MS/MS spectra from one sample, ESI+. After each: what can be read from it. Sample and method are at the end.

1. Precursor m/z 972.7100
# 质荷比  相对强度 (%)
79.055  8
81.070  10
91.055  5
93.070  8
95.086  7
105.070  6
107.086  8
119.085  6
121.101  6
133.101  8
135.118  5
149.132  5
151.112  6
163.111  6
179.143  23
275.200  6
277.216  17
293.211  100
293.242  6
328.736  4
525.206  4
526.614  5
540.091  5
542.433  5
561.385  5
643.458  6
Low-mass fragments fit 151.112 C10H15O+, 133.101 C10H13+, 119.085 C9H11+, 107.086 C8H11+, 105.070 C8H9+, 95.086 C7H11+, 93.070 C7H9+, 81.070 C6H9+, 79.055 C6H7+. Elutes at 373 s.

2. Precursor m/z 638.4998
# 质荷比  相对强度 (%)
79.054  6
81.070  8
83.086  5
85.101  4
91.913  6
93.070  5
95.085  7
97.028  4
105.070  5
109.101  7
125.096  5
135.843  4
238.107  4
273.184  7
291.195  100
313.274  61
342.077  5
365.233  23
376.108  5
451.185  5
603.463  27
Tentative composition C37H68NO7+. Elutes at 371 s.
Assigned peaks: 79.054 = C6H7+; 81.070 = C6H9+; 83.086 = C6H11+; 85.101 = C6H13+; 93.070 = C7H9+; 95.085 = C7H11+; 97.028 = C5H5O2+; 105.070 = C8H9+; 109.101 = C8H13+; 125.096 = C8H13O+; 238.107 = C12H16NO4+; 273.184 = C18H25O2+; 291.195 = C18H27O3+; 313.274 = C19H37O3+; 365.233 = C21H33O5+; 603.463 = C37H63O6+ (loss of H2O + NH3)

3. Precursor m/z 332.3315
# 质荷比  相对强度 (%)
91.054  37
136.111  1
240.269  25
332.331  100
[M]+ of C23H42N; a weak lead is Benzyl-dimethyl-tetradecylammonium, CCCCCCCCCCCCCC[N+](C)(C)Cc1ccccc1 or something close to it. (p = 0.60). Elutes at 371 s.
Assigned peaks: 91.054 = C7H7+; 240.269 = C16H34N+ (loss of C7H8); 332.331 = C23H42N+ precursor
Possible structures (probability): 0.60 Benzyl-dimethyl-tetradecylammonium, CCCCCCCCCCCCCC[N+](C)(C)Cc1ccccc1 as [M]+; 0.04 Piptamine(antibiotic), CCCCCCCCCCCCCCCN(C)Cc1ccccc1 as [M+H]+; 0.03 N-benzyl-14-methylpentadecan-1-amine, CC(C)CCCCCCCCCCCCCNCc1ccccc1 as [M+H]+; 0.33 none of these

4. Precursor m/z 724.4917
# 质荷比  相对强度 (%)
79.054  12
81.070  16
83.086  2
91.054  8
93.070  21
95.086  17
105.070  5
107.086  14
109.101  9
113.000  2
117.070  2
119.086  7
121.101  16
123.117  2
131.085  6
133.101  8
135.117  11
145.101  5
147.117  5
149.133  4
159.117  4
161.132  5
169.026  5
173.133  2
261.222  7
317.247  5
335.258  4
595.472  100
Tentative composition C40H71NO8P+. (p = 0.86). Elutes at 375 s.
Assigned peaks: 79.054 = C6H7+; 81.070 = C6H9+; 91.054 = C7H7+; 93.070 = C7H9+; 95.086 = C7H11+; 105.070 = C8H9+; 107.086 = C8H11+; 109.101 = C8H13+; 119.086 = C9H11+; 131.085 = C10H11+; 133.101 = C10H13+; 135.117 = C10H15+; 145.101 = C11H13+; 147.117 = C11H15+; 149.133 = C11H17+; 161.132 = C12H17+; 169.026 = C4H10O5P+; 261.222 = C18H29O+; 317.247 = C21H33O2+

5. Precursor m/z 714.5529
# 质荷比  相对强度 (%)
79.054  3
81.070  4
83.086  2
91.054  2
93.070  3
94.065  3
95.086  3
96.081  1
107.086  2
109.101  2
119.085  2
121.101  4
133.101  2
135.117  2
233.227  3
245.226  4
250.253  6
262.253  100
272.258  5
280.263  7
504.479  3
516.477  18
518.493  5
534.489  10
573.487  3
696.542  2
Tentatively the lipid HexCer 34:2;O3 (C40H75NO9, [M+H]+). (p = 0.63). Elutes at 375 s.
Assigned peaks: 81.070 = C6H9+; 250.253 = C17H32N+; 262.253 = C18H32N+; 272.258 = C16H34NO2+; 280.263 = C18H34NO+; 516.477 = C34H62NO2+; 518.493 = C34H64NO2+; 534.489 = C34H64NO3+

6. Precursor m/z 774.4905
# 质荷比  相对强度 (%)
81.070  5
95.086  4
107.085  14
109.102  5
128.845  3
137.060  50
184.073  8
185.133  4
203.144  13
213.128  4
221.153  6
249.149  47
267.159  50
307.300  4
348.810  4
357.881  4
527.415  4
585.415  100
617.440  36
Low-mass fragments fit 107.085 C8H11+, 81.070 C6H9+. Elutes at 372 s.

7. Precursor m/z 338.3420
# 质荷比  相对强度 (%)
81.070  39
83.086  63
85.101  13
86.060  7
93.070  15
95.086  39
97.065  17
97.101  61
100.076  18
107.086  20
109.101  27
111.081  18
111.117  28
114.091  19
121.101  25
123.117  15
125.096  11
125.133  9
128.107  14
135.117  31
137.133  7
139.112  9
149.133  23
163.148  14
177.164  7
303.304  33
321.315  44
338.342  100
Likely formula C22H43NO ([M+H]+, ion C22H44NO+). (p = 0.98). Elutes at 371 s.
Assigned peaks: 81.070 = C6H9+; 83.086 = C6H11+; 85.101 = C6H13+; 86.060 = C4H8NO+; 93.070 = C7H9+; 95.086 = C7H11+; 97.065 = C6H9O+; 97.101 = C7H13+; 100.076 = C5H10NO+; 107.086 = C8H11+; 109.101 = C8H13+; 111.081 = C7H11O+; 111.117 = C8H15+; 114.091 = C6H12NO+; 123.117 = C9H15+; 125.096 = C8H13O+; 125.133 = C9H17+; 128.107 = C7H14NO+; 135.117 = C10H15+; 137.133 = C10H17+; 139.112 = C9H15O+; 149.133 = C11H17+; 163.148 = C12H19+; 177.164 = C13H21+; 303.304 = C22H39+ (loss of H2O + NH3); 321.315 = C22H41O+ (loss of NH3); 338.342 = C22H44NO+ precursor

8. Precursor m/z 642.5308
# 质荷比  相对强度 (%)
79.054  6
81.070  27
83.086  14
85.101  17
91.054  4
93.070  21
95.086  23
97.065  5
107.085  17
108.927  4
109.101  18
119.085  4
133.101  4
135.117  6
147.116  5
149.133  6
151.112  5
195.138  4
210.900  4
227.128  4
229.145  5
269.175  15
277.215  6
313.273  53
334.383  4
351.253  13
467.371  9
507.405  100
Tentative composition C37H72NO7+. (p = 0.51). Elutes at 376 s.
Assigned peaks: 79.054 = C6H7+; 81.070 = C6H9+; 83.086 = C6H11+; 85.101 = C6H13+; 91.054 = C7H7+; 93.070 = C7H9+; 95.086 = C7H11+; 97.065 = C6H9O+; 107.085 = C8H11+; 109.101 = C8H13+; 119.085 = C9H11+; 133.101 = C10H13+; 135.117 = C10H15+; 147.116 = C11H15+; 149.133 = C11H17+; 151.112 = C10H15O+; 195.138 = C12H19O2+; 269.175 = C15H25O4+; 277.215 = C18H29O2+; 313.273 = C19H37O3+; 351.253 = C21H35O4+

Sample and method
Organism: Cucumis melo
Acquired on: Q Exactive
This injection: time: 5 days; material: root, start section; treatment: Pseudomonas 1606 plus Bacillus FZB42
Data set: bacterized roots
